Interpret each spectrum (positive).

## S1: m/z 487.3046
[187.148, 100%] (C14H19+); [173.135, 86%]; [199.150, 82%] (C15H19+); [161.134, 62%] (C12H17+); [145.101, 49%] (C11H13+); [147.117, 48%] (C11H15+); [159.116, 47%] (C12H15+); [175.149, 47%] (C13H19+); [231.139, 46%] (C15H19O2+); [191.144, 44%] (C13H19O+); [107.084, 44%]; [245.155, 42%] (C16H21O2+); [119.086, 41%] (C9H11+); [157.102, 41%] (C12H13+); [133.101, 38%] (C10H13+); [217.159, 38%] (C15H21O+); [185.135, 38%]; [423.285, 37%]
Call: Composition C29H43O6+; not identified further. A better scan would help confirm this. Eluted at 153 s.

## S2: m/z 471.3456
[159.118, 100%] (C12H15+); [175.150, 66%] (C13H19+); [187.148, 65%] (C14H19+); [109.103, 59%] (C8H13+); [145.103, 58%]; [161.132, 51%] (C12H17+); [147.118, 51%] (C11H15+); [149.097, 48%] (C10H13O+); [189.167, 46%]; [133.102, 46%] (C10H13+); [435.329, 43%] (C30H43O2+); [201.165, 42%] (C15H21+); [173.132, 41%] (C13H17+); [119.084, 40%] (C9H11+); [453.336, 39%] (C30H45O3+); [199.149, 37%] (C15H19+); [121.100, 37%] (C9H13+); [107.084, 36%]
Call: Ion C30H47O4+, likely [M+H]+ of C30H46O4; structure open. Class: Prenol lipids. A better scan would help confirm this. Eluted at 179 s.

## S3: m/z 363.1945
[156.102, 100%] (C8H14NO2+); [149.075, 98%] (C5H13N2OS+); [132.048, 38%] (C5H10NOS+); [102.039, 27%] (C4H8NS+); [345.185, 27%] (C16H29N2O4S+); [261.128, 26%] (C11H21N2O3S+); [233.131, 25%]; [159.059, 23%] (C6H11N2OS+); [131.063, 23%] (C5H11N2S+); [142.089, 15%]; [184.094, 12%]; [173.099, 12%] (C9H17OS+); [120.083, 11%] (C5H14NS+); [243.110, 11%]; [346.192, 11%]; [285.188, 10%]; [113.062, 10%]; [130.087, 10%] (C6H12NO2+)
Call: Tentative composition C16H31N2O5S+. Eluted at 134 s.
Possible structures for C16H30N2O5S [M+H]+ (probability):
CC(C)(C)C(=O)OCC(C)(C)C(O)C(=O)NCCC(=O)NCCS, p=22%
CCC(C)C(=O)N(CCC(=O)NCCS)C(=O)C(O)C(C)(C)CO, p=8%
CC(C)CC(=O)N(CCC(=O)NCCS)C(=O)C(O)C(C)(C)CO, p=7%
CCC(C)C(=O)OCC(C)(C)C(O)C(=O)NCCC(=O)NCCS, p=5%
other, p=58%

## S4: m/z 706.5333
[184.074, 100%]; [185.076, 16%]; [86.100, 15%]; [125.001, 7%] (C2H6O4P+); [706.532, 7%] (C38H77NO8P+ precursor); [87.058, 7%]; [138.042, 6%]; [97.062, 6%]; [580.457, 5%]; [93.070, 5%] (C7H9+); [609.650, 5%]; [143.014, 5%]; [660.465, 5%]; [223.072, 5%] (C8H16O5P+); [339.289, 5%] (C21H39O3+); [292.293, 5%]; [703.430, 4%]
Call: Likely the lipid PC 30:0 (C38H76NO8P, [M+H]+). Eluted at 479 s.

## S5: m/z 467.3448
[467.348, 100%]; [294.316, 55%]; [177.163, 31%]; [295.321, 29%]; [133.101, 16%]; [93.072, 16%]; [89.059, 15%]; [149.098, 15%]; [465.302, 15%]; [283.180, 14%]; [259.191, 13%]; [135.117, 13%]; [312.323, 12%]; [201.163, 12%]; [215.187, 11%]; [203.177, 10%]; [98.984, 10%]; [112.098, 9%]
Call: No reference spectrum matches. No formula scored well. Small ions: 89.059 C4H9O2+. Often a marker: 89.059 (polyethylene glycol unit); isomers are possible. Eluted at 269 s.

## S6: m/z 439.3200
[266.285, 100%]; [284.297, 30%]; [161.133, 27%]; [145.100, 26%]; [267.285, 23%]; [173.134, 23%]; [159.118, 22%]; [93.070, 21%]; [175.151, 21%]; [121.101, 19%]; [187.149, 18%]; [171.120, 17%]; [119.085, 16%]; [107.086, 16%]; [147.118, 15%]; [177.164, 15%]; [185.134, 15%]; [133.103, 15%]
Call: Composition C29H43O3+; not identified further. A better scan would help confirm this. Eluted at 224 s.

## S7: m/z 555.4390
[219.174, 100%] (C15H23O+); [220.177, 24%]; [203.140, 8%]; [552.633, 6%]; [79.056, 6%]; [221.189, 5%] (C15H25O+); [552.491, 4%]; [170.110, 4%]; [204.150, 4%]
Call: Tentative composition C36H59O4+. Eluted at 458 s.

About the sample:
Organism: Mus musculus
MS platform: impact
Material: feces
Genotype: ApoE knockout
Study: ApoE-Knockout Mice Hypoxia Antibiotics
Repository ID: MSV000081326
